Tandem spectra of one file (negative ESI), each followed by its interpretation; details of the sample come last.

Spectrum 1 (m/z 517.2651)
504.255 39
380.978 39
113.061 43 C6H9O2-
100.933 43
97.066 49 C6H9O-
59.014 100 C2H3O2-
Best ion formula, uncertain: C25H41O11-. This ion alone may not settle the call. Confidence 0.68. The spectrum may be mixed. Retention 15.4 min. CE 30.

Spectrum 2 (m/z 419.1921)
367.942 31
272.894 26
145.155 25
97.066 44 C6H9O-
73.030 31 C3H5O2-
59.014 100 C2H3O2-
Best ion formula, uncertain: C19H31O10-. Confidence 0.81. The spectrum may be mixed. Retention 15.5 min. CE 30.

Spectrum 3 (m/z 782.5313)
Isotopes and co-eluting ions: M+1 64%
700.533 22
643.027 8
628.651 8
253.217 100 C16H29O2-
180.232 8
Best ion formula, uncertain: C41H78NNaO9P-. This ion alone may not settle the call. Confidence 0.50. Retention 15.2 min. CE 30.

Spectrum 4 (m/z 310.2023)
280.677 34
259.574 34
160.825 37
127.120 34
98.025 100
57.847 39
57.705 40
Best ion formula, uncertain: C17H28NO4-. Much of the strong signal is not assigned to this ion. Retention 15.4 min. CE 30.

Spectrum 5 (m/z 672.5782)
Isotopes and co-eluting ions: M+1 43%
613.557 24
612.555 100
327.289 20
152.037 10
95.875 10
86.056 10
Ion formula C39H78NO7-; adduct and structure open. Retention 15.1 min. CE 30.

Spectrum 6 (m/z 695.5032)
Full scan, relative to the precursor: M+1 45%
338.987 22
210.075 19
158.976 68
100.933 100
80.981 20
Reads as inorganic or metal-containing ion. Confidence 0.65. Retention 15.0 min. CE 30.

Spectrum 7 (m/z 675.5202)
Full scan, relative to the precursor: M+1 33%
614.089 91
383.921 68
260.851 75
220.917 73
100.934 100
Reads as inorganic or metal-containing ion. Confidence 0.65. Retention 15.1 min. CE 30.

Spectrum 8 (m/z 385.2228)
340.197 31
338.125 36
80.942 33
73.030 35 C3H5O2-
59.014 100 C2H3O2-
Best ion formula, uncertain: C20H33O7-. Confidence 0.81. The spectrum may be mixed. Retention 15.4 min. CE 30.

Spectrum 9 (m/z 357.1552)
297.244 23
260.046 23
259.120 21 C12H19O6- loss of C5H6O2
186.026 22
87.009 41 C3H3O3-
82.923 23
73.030 21 C3H5O2-
59.014 100 C2H3O2-
57.035 29 C3H5O-
Best ion formula, uncertain: C17H25O8-. Confidence 0.62. The spectrum may be mixed. Retention 15.4 min. CE 30.

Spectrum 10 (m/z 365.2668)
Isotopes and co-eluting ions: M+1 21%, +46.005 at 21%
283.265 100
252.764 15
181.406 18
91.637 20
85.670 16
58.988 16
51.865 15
Best ion formula, uncertain: C20H38NaO4-. This ion alone may not settle the call. Much of the strong signal is not assigned to this ion. Retention 15.1 min. CE 30.

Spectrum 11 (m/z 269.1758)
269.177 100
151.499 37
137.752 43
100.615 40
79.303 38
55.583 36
Best ion formula, uncertain: C15H25O4-. A better scan would help confirm this. The spectrum may be mixed. Retention 15.5 min. CE 30.

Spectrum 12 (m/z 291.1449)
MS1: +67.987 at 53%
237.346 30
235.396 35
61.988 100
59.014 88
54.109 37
Ion formula C13H23O7-; adduct and structure open. This ion alone may not settle the call. Much of the strong signal is not assigned to this ion. Retention 15.5 min. CE 30.

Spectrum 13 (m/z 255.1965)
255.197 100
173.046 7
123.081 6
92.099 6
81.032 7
Best ion formula, uncertain: C15H27O3-. The spectrum may be mixed. Retention 15.6 min. CE 30.

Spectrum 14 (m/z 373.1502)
333.693 16
320.775 17
281.123 16 C11H21O8- loss of C6H4O
181.094 18
167.045 17
155.977 17
143.071 24 C7H11O3-
127.041 20 C6H7O3-
87.009 29 C3H3O3-
81.906 19
59.014 100 C2H3O2-
Best ion formula, uncertain: C17H25O9-. Confidence 0.72. The spectrum may be mixed. Retention 15.5 min. CE 30.

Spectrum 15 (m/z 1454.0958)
727.548 4
726.544 29
464.316 9
446.306 5 C30H40NO2-
280.237 8
279.233 100 C18H31O2-
Best ion formula, uncertain: C82H155N2O14P2-. This ion alone may not settle the call. Confidence 0.81. Retention 15.5 min. CE 30.

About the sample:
Species: Caenorhabditis elegans
Mass spectrometer: Thermo Orbitrap ID-X Tribrid
Preparation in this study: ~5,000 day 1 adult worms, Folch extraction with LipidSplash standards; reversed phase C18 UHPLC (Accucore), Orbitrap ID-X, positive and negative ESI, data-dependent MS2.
This injection: medium: NGM plates with OP50, 51 mM NaCl; method: negative mode lipidomics, C18; material: whole worms (day 1 adults); genotype: osm-8(dr170) mutant; time: day 1 adult
Title: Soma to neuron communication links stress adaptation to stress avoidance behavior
